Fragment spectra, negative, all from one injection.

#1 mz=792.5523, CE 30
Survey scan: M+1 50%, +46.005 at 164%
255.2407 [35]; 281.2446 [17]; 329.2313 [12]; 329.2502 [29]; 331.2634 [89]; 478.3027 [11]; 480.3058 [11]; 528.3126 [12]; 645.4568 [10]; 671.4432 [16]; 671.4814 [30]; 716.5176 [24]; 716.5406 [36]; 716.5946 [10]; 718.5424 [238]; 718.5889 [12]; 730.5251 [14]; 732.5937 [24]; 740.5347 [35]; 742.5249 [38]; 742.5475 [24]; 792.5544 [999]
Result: Best ion formula, uncertain: C45H79NO8P-. Eluted at 2.3 min.

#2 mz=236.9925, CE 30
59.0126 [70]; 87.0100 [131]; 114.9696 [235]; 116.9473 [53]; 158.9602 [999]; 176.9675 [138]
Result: Reads as inorganic or metal-containing ion. (p = 0.80). Eluted at 2.4 min.

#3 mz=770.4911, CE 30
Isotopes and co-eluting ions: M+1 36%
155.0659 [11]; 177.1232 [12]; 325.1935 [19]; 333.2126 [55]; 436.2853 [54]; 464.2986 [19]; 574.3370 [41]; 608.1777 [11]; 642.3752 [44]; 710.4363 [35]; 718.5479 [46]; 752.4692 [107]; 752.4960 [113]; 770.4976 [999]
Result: Best ion formula, uncertain: C41H73NO10P-. A better scan would help confirm this. Eluted at 2.4 min.

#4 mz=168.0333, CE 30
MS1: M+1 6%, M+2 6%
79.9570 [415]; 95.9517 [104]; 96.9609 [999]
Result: C4H10NO4S-; most likely C4H11NO4S as [M-H]-. No structure assigned. Likely class: Organic sulfuric acids and derivatives. (p = 1.00). Eluted at 2.4 min.
Fragment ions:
96.9609: HO4S-
Structure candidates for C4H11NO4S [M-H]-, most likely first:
[2-(dimethylamino)ethoxy]sulfonic acid, CN(C)CCOS(=O)(=O)O 0.18
2-(ethylamino)ethyl hydrogen sulfate, CCNCCOS(=O)(=O)O 0.07
(2-amino-2-methylpropyl) hydrogen sulfate, CC(C)(N)COS(=O)(=O)O 0.03
something else 0.72

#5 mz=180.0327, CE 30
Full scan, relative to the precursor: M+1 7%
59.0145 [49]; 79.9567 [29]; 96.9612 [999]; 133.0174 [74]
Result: Best ion formula, uncertain: C5H10NO4S-. A better scan would help confirm this. (p = 0.70). Eluted at 2.4 min.
Fragment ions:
59.0145: C2H3O2-
96.9612: HO4S-

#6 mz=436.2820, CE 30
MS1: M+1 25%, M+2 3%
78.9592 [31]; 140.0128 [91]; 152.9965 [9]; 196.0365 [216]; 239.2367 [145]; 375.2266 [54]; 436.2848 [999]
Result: The ion is C21H43NO6P-. Eluted at 2.3 min.

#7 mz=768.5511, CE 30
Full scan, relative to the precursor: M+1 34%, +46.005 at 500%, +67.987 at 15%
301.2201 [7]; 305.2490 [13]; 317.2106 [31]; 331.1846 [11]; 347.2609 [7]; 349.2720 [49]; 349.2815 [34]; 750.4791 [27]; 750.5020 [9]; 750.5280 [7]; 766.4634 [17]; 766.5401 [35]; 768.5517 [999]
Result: Best ion formula, uncertain: C43H79NO8P-. Another ion of the same compound would help confirm this. Eluted at 2.3 min.

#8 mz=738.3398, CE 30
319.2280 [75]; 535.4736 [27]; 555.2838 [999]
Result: Formula: undetermined. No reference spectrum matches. The spectrum may be mixed. Eluted at 2.4 min.

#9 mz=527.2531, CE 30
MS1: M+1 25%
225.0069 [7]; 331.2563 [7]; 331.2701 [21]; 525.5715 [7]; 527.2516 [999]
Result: Best ion formula, uncertain: C23H43O11S-. A better scan would help confirm this. Eluted at 2.4 min.

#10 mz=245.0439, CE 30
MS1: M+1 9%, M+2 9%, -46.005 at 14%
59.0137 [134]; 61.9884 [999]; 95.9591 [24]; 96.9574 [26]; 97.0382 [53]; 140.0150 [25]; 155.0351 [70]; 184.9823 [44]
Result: Small ions: 59.0137 C2H3O2-. Ranked ion formulas (unconfirmed): C7H10N4O4P- (score 0.25, explains 69%). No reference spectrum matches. Eluted at 2.4 min.

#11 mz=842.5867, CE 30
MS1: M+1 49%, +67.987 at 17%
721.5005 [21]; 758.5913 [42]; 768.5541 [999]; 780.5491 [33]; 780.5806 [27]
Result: C46H85NO10P-; most likely C44H82NO8P as [M+CH3COO]-. No structure assigned. Likely class: Glycerophospholipids. (p = 0.87). Eluted at 2.3 min.
Fragment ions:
758.5913: C46H80NO7-
768.5541: C43H79NO8P-

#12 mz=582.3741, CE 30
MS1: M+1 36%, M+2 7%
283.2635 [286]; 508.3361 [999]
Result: Best ion formula, uncertain: C28H57NO9P-. A better scan would help confirm this. Eluted at 2.4 min.

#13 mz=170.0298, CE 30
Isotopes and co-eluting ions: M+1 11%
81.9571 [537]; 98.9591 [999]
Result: The ion is C4H10NO4S-. What was isolated is the M+2 isotope of that ion. Eluted at 2.4 min.

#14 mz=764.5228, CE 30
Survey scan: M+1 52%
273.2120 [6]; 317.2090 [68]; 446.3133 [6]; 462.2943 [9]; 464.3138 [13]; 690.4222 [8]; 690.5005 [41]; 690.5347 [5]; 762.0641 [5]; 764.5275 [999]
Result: Best ion formula, uncertain: C43H75NO8P-. Eluted at 2.3 min.

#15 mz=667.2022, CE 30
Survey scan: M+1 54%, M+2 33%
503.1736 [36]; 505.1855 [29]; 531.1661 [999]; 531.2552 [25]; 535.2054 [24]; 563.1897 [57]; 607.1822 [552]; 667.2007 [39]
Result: Best ion formula, uncertain: C34H35O14-. (p = 0.57). Eluted at 2.4 min.
Fragment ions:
531.1661: C30H27O9-
563.1897: C31H31O10-
607.1822: C32H31O12-
667.2007: C34H35O14- (precursor)

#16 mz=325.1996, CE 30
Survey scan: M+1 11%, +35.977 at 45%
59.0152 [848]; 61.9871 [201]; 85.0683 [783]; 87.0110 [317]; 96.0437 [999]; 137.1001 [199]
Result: Best ion formula, uncertain: C18H29O5-. A better scan would help confirm this. Eluted at 2.4 min.

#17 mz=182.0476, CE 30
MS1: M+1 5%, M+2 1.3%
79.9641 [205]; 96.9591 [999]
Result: C5H12NO4S-; most likely C5H13NO4S as [M-H]-. No structure assigned. A better scan would help confirm this. (p = 0.87). Eluted at 2.4 min.
Fragment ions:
96.9591: HO4S-

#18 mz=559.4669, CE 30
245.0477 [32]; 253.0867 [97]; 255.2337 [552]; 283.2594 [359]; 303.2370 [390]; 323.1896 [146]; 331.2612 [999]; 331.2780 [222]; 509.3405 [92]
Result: Tentatively Hexadecanoyl-8-hydroxyoctadecanoate ester, CCCCCCCCCCCCCCCC(=O)OC(CCCCCCCCCC)CCCCCCC(=O)O or a related isomer (C34H66O4, [M+Na-2H]-). Likely class: Fatty Acyls. Another ion of the same compound would help confirm this. (p = 0.50) The spectrum may be mixed. Eluted at 2.4 min.
Fragment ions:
255.2337: C16H31O2-
331.2612: C20H36NaO2-

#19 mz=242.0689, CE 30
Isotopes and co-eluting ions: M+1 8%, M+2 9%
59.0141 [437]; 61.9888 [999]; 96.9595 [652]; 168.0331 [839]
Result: Ranked ion formulas (unconfirmed): C7H16NO6S- (score 0.70, explains 100%). Under C7H16NO6S-: fragment formulas: 168.0331 C4H10NO4S-, 96.9595 HO4S-, 59.0141 C2H3O2-. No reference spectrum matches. Eluted at 2.4 min.

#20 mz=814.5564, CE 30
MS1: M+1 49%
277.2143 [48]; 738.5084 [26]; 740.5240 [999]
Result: C44H81NO10P-; most likely C42H78NO8P as [M+CH3COO]-. No structure assigned. Likely class: Glycerophospholipids. (p = 0.76). Eluted at 2.4 min.
Fragment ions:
740.5240: C41H75NO8P-

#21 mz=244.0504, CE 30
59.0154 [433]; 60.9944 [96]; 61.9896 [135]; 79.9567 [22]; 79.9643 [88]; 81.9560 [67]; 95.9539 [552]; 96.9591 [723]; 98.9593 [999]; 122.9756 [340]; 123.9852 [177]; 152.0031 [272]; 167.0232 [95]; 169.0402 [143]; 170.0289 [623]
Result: Reads as inorganic or metal-containing ion. (p = 0.80) The spectrum may be mixed. Eluted at 2.4 min.

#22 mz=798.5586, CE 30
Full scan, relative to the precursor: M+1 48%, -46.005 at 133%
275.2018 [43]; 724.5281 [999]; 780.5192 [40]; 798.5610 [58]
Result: Best ion formula, uncertain: C42H82NNaO9P-. Another ion of the same compound would help confirm this. (p = 0.87). Eluted at 2.4 min.
Fragment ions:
275.2018: C18H27O2-
798.5610: C42H82NNaO9P- (precursor)

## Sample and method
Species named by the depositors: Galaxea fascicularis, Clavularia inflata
Instrument: ABI Sciex 6600 TripleTOF
Preparation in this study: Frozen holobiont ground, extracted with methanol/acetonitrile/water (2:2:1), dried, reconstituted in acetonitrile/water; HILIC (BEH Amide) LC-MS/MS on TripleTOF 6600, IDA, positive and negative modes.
Material: whole coral holobiont
Method: HILIC, negative mode
Time: 72 h
Treatment: heat stress (33 °C)
Sample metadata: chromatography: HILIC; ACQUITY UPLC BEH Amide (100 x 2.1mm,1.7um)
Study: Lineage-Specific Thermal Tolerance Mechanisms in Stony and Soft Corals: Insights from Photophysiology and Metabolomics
